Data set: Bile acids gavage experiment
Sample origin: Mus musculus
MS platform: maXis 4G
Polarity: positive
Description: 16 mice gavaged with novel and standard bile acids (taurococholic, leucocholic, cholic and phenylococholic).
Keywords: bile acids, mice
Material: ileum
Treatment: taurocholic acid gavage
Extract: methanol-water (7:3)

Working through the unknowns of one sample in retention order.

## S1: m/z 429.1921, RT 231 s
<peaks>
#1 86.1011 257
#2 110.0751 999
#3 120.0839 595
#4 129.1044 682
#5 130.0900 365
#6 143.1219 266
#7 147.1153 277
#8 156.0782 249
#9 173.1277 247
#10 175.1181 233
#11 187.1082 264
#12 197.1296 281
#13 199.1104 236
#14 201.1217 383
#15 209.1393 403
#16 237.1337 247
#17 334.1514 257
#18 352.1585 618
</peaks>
No annotation.

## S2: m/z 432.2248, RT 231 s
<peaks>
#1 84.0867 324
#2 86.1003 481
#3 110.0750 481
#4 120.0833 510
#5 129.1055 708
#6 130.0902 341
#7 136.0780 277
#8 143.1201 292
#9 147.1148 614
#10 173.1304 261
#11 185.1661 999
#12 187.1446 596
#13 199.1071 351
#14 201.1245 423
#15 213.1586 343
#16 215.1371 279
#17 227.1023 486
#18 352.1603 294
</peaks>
Not annotated.

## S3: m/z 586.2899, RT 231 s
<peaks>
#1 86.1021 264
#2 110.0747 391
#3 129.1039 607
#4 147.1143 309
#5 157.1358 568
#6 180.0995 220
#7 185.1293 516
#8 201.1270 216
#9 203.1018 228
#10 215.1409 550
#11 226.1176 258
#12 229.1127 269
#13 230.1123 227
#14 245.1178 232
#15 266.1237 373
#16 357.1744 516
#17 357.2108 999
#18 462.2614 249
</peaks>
Not annotated.

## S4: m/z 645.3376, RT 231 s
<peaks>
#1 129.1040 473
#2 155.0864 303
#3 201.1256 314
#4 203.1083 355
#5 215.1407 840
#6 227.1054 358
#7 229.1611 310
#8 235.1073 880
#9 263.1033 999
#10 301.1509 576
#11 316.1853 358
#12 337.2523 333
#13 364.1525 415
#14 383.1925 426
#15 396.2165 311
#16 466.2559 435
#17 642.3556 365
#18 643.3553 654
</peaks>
Small ions: 155.0864 C12H11+.

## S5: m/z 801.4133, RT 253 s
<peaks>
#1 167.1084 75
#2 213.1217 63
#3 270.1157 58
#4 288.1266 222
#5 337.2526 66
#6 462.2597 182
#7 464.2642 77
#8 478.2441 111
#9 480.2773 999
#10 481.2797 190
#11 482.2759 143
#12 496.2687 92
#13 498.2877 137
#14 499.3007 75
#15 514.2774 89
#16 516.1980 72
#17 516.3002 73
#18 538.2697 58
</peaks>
Ion formula probably C43H57N6O9+. (p = 0.61).
Chance of each structure for C43H56N6O9 [M+H]+: CC(=O)NC(Cc1ccc(O)cc1)C(=O)NC(C(=O)NC(Cc1ccccc1)C(O)C(=O)NC1Cc2ccc(cc2)OCCCNC(=O)C(C(C)C)NC1=O)C(C)C (0.40) | CC(NC(=O)OCc1ccccc1)C(=O)NC(C(=O)NC(Cc1ccccc1)C(O)C(=O)NC1Cc2ccc(cc2)OCCCNC(=O)C(C(C)C)NC1=O)C(C)C (0.07) | other (0.53)
Annotated peaks: 499.3007: C37H39O+

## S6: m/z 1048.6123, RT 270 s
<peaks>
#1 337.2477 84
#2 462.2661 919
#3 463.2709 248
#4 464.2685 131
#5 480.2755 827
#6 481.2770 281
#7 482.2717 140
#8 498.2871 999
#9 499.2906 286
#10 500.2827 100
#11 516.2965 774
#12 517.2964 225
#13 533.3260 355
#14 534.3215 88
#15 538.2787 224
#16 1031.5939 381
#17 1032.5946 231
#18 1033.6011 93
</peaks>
Ion formula probably C52H94N3O14S2+. This ion alone may not settle the call. (p = 0.87).
Annotated peaks: 1031.5939: C52H91N2O14S2+ loss of NH3

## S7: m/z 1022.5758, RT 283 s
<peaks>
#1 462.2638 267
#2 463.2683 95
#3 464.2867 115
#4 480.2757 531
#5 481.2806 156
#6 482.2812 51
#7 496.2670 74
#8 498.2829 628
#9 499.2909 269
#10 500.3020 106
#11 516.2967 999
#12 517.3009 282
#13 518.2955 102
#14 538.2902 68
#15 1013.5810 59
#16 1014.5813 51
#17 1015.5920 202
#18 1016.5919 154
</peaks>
Ion formula probably C52H90N2NaO12S2+. The selected precursor is its M+1 isotope peak. (p = 0.63)

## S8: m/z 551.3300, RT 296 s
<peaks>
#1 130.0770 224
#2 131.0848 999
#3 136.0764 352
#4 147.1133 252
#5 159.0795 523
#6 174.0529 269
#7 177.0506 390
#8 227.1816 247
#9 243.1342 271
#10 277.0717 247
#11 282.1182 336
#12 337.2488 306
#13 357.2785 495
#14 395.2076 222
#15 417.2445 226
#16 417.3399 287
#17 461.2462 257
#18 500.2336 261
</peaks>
Small ions: 147.1133 C6H15N2O2+, 136.0764 C8H10NO+. Commonly read as 136.0764 (tyrosine immonium), though other structures fit.

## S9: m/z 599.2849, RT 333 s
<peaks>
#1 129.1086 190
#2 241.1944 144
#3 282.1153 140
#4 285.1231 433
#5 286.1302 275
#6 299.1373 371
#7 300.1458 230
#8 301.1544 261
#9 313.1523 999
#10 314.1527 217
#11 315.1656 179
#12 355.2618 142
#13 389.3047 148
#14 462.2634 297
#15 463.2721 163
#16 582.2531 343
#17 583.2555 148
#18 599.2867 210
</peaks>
No confident match or formula.

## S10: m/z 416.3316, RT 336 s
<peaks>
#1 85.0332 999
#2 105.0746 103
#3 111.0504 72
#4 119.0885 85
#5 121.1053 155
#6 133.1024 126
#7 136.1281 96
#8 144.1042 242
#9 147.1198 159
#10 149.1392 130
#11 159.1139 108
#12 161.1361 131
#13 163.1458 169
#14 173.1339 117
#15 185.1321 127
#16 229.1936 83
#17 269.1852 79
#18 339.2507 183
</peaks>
Small ions: 173.1339 C13H17+, 159.1139 C7H15N2O2+.

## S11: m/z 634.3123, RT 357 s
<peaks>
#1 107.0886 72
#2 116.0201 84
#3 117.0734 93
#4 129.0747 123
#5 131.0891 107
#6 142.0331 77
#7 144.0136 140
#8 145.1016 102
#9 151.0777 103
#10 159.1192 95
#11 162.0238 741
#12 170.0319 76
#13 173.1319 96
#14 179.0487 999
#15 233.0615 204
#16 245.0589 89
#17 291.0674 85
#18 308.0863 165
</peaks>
Ion formula probably C32H48N3O8S+. Likely class: Carboxylic acids and derivatives. (p = 0.69).
Annotated peaks: 308.0863: C17H14N3OS+ | 291.0674: C18H11O4+ | 233.0615: C16H9O2+ | 179.0487: C5H11N2O3S+ | 145.1016: C11H13+ | 144.0136: CH6NO7+ | 142.0331: C6H8NOS+ | 131.0891: C7H15S+ | 129.0747: C7H13S+ | 117.0734: C6H13S+

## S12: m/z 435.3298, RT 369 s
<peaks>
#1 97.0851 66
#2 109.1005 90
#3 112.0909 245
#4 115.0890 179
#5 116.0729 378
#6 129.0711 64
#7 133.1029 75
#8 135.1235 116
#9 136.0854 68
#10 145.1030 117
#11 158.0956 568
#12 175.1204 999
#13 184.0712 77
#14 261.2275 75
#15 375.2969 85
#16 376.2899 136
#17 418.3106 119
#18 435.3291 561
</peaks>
Unknown.

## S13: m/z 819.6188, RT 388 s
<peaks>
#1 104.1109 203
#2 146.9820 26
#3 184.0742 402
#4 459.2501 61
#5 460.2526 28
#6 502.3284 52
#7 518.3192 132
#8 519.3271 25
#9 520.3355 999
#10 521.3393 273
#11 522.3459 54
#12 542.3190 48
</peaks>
Ion formula probably C44H88N2O9P+.

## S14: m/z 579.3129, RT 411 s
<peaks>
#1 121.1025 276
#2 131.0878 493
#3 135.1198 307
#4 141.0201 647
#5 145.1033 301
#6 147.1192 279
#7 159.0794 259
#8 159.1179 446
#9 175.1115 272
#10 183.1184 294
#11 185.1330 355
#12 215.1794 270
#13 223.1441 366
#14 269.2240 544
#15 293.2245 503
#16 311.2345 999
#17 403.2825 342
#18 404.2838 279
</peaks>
Small ions: 159.1179 C12H15+.

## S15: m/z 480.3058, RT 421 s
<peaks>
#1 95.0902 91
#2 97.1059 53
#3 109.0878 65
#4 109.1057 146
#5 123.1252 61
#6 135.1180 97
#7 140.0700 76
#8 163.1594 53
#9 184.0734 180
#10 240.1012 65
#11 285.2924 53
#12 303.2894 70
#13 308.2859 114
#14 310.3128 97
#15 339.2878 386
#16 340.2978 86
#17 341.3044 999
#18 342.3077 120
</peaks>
Ion formula probably C23H47NO7P+.

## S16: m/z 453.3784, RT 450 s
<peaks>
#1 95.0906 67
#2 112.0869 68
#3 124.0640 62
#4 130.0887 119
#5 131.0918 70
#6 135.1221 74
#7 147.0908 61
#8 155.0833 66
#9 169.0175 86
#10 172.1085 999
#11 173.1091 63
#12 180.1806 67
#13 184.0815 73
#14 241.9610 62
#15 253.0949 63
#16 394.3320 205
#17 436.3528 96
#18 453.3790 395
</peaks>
Ranked ion formulas (unconfirmed): C25H49N4O3+ (score 0.25, explains 32%). Small ions: 172.1085 C7H14N3O2+, 112.0869 C5H10N3+.

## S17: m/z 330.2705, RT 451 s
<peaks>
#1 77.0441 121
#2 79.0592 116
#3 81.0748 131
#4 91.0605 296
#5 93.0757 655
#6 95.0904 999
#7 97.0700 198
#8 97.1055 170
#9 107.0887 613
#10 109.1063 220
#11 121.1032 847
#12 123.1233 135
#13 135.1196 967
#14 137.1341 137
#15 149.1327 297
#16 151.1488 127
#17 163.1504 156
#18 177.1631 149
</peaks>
Ion formula probably C19H37O4+. The selected precursor is its M+1 isotope peak.

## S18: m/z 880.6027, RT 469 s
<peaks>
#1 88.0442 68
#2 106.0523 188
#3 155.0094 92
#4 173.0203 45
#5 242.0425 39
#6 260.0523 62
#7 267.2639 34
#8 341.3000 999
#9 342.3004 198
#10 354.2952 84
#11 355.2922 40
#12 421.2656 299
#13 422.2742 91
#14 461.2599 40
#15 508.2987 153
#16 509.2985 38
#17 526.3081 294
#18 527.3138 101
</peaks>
Ion formula probably C49H87NO10P+.

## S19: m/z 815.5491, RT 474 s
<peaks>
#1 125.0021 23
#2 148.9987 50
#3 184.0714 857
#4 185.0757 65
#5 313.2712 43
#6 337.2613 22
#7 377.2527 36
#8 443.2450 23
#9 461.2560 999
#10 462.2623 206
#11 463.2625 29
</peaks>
Ion formula probably C43H80N2O10P+. (p = 0.79).
Annotated peaks: 462.2623: C22H41NO7P+ | 461.2560: C22H40NO7P+•

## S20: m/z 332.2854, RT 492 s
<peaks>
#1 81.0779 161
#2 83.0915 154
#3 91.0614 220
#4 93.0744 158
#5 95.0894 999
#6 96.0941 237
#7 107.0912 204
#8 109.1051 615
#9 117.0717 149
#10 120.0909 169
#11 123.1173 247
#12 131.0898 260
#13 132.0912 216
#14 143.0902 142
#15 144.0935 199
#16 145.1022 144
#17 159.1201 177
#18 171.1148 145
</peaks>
Ion formula C19H39O4+; adduct and structure open. The selected precursor is its M+1 isotope peak.

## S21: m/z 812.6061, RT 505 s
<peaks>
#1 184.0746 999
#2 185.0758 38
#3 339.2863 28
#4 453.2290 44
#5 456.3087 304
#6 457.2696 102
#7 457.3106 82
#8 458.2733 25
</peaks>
Tentatively the lipid PC 38:4 (C46H84NO8P, [M+H]+). The selected precursor is its M+2 isotope peak. (p = 0.59)

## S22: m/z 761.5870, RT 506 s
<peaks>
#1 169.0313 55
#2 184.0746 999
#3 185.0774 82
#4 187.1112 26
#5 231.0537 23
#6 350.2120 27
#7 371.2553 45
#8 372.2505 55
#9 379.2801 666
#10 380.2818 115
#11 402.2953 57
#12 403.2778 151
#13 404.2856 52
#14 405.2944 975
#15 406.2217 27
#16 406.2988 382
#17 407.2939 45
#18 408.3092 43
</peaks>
Tentatively the lipid PC 34:1 (C42H82NO8P, [M+H]+). The selected precursor is its M+1 isotope peak. (p = 0.50)

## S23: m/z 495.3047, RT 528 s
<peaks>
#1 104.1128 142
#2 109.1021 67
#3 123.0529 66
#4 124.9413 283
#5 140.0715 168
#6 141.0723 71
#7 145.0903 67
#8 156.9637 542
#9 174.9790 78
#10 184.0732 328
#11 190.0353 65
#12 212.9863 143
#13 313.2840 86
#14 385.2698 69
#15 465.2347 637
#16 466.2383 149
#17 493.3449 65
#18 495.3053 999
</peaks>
Small ions: 140.0715 C7H10NO2+, 109.1021 C8H13+.

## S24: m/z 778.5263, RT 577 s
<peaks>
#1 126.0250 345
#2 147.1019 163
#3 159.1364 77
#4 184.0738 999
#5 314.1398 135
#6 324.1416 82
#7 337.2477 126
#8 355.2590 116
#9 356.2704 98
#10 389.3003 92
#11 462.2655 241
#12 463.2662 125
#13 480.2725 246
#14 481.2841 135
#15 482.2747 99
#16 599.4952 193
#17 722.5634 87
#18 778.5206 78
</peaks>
Ion formula probably C42H78NNaO8P+. This ion alone may not settle the call. (p = 0.63).
Annotated peaks: 314.1398: C18H20NO4+ | 147.1019: C7H15O3+
